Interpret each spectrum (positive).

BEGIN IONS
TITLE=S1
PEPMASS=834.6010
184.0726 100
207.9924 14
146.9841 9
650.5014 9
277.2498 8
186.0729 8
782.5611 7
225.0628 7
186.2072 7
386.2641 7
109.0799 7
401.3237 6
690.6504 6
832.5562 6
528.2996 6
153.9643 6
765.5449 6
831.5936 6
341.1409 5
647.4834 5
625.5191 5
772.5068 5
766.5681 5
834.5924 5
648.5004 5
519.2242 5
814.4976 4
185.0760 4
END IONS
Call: Likely the lipid PC 40:6 (C48H84NO8P, [M+H]+). RT 634 s.
Fragment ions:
- 834.5924: C48H85NO8P+ precursor
- 765.5449: C44H78O8P+ loss of C4H7N
- 207.9924: C9H5O4P+•
- 146.9841: C4H4O4P+

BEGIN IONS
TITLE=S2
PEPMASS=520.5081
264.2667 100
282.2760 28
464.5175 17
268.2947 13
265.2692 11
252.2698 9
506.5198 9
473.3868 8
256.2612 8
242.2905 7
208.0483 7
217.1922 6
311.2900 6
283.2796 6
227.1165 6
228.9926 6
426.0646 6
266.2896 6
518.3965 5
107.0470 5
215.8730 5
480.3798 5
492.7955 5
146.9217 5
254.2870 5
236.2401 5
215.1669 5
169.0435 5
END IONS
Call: Ion formula C34H66NO2+; adduct and structure open. RT 658 s.

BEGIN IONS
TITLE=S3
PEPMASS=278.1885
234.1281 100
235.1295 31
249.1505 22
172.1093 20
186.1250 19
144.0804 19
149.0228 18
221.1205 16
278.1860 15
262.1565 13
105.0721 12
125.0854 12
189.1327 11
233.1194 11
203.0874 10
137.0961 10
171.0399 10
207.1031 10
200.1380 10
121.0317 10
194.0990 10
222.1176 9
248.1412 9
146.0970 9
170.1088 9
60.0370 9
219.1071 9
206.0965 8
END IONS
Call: Best ion formula, uncertain: C20H24N+. RT 741 s.

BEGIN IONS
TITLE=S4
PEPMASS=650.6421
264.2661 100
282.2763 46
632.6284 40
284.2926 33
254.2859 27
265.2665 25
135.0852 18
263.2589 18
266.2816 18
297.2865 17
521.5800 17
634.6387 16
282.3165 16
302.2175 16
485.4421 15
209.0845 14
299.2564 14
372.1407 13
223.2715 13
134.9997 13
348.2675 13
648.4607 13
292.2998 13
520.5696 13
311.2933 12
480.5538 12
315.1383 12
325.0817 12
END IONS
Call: Best ion formula, uncertain: C42H84NO3+. RT 669 s.

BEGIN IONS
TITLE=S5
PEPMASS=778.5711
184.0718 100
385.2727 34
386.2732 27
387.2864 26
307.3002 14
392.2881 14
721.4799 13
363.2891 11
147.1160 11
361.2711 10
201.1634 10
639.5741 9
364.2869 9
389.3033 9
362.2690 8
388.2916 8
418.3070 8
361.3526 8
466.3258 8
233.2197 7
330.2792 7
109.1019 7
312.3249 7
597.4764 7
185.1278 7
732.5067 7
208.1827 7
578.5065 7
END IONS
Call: Best ion formula, uncertain: C45H81NO7P+. RT 633 s.

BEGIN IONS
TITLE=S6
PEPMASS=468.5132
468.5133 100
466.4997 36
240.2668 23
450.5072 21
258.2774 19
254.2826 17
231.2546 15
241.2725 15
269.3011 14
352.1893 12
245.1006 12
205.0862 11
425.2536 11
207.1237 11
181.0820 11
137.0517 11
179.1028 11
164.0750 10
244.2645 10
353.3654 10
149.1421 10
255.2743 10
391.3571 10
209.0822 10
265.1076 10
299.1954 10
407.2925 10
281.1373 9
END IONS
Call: Best ion formula, uncertain: C31H66NO+. RT 736 s.

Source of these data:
Sample origin: Homo sapiens
Instrument: maXis
Study design: Sputum samples from a single cystic fibrosis patient were collected under a rapid response clinic during acute exacerbation events. The metabolomes of sputum at different collection times are profiled to track changes in the lung microbial and host metabolites.
Preparation in this study: Sputum metabolites extracted with ethyl acetate and methanol; LC-MS/MS on a maXis qTOF; molecular networking in GNPS.
This injection: clinical group: cystic fibrosis; material: sputum
Dataset: Rapid Response CF94
